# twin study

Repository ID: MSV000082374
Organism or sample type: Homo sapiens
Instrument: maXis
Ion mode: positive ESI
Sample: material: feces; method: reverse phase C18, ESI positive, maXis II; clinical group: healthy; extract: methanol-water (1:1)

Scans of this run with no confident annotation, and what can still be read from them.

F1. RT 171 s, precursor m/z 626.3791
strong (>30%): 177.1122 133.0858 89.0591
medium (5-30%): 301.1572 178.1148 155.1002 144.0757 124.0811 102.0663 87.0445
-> Small ions: 144.0757 C5H10N3O2+, 133.0858 C6H13O3+, 89.0591 C4H9O2+, 87.0445 C4H7O2+. Possible markers: 133.0858 (polyethylene glycol unit), 89.0591 (polyethylene glycol unit).

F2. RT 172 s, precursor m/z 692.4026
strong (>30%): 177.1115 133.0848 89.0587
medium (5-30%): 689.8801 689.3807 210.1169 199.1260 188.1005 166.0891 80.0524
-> Small ions: 89.0587 C4H9O2+. Possible markers: 89.0587 (polyethylene glycol unit).

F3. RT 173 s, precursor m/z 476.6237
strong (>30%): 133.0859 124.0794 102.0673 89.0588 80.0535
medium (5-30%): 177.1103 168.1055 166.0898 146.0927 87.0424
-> Small ions: 133.0859 C6H13O3+, 89.0588 C4H9O2+. Possible markers: 133.0859 (polyethylene glycol unit), 89.0588 (polyethylene glycol unit).

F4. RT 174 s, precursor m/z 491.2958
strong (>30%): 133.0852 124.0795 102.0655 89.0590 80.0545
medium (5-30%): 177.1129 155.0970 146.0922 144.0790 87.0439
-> Small ions: 89.0590 C4H9O2+, 87.0439 C4H7O2+. Possible markers: 89.0590 (polyethylene glycol unit).

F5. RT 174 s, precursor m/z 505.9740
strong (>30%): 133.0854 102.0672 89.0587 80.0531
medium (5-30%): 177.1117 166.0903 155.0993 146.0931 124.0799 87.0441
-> Small ions: 89.0587 C4H9O2+, 87.0441 C4H7O2+. Possible markers: 89.0587 (polyethylene glycol unit).

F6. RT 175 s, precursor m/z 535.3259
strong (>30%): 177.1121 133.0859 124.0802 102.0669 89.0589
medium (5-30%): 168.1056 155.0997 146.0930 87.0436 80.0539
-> Small ions: 133.0859 C6H13O3+, 89.0589 C4H9O2+, 87.0436 C4H7O2+. Possible markers: 133.0859 (polyethylene glycol unit), 89.0589 (polyethylene glycol unit).

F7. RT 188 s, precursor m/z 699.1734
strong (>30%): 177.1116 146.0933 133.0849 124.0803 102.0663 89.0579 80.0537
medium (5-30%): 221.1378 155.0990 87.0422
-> Tentative formulas, best first: C33H30F3N4O8S+ (score 0.13, explains 92%).

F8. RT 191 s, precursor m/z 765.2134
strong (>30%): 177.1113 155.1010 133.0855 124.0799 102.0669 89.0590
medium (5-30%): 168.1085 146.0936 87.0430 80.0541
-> Small ions: 89.0590 C4H9O2+, 87.0430 C4H7O2+. Possible markers: 89.0590 (polyethylene glycol unit).

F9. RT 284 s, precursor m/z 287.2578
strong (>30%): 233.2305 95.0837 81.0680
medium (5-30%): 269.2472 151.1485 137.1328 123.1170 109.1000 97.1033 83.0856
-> Ion formula C17H35O3+; adduct and structure open. Some main peaks are unassigned, so the spectrum may be mixed.

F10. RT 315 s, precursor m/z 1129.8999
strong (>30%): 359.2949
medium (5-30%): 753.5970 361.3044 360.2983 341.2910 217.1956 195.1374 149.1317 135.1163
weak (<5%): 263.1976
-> Small ions: 149.1317 C11H17+, 135.1163 C10H15+.

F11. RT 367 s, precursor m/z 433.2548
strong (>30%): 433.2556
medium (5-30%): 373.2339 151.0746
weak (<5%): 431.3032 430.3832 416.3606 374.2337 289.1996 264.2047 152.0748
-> Ion formula probably C23H38NaO6+. (p = 0.54).
Fragment ions: 151.0746 C9H11O2+; 289.1996 C15H29O5+ (C8H9NaO lost); 373.2339 C21H34NaO4+ (C2H4O2 lost); 433.2556 C23H38NaO6+ precursor

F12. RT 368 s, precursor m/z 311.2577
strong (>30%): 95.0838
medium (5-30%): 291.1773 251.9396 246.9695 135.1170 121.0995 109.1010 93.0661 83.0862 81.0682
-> Ion formula probably C19H35O3+. This ion alone may not settle the call. Some main peaks are unassigned, so the spectrum may be mixed.

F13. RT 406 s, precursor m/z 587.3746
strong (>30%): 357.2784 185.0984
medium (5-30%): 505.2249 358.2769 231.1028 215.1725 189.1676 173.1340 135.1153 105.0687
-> Ion formula probably C38H51O5+. This ion alone may not settle the call.

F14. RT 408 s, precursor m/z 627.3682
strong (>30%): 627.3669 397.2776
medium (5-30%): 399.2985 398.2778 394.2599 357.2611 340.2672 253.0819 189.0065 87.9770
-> Ion formula probably C38H52NaO6+. This ion alone may not settle the call.
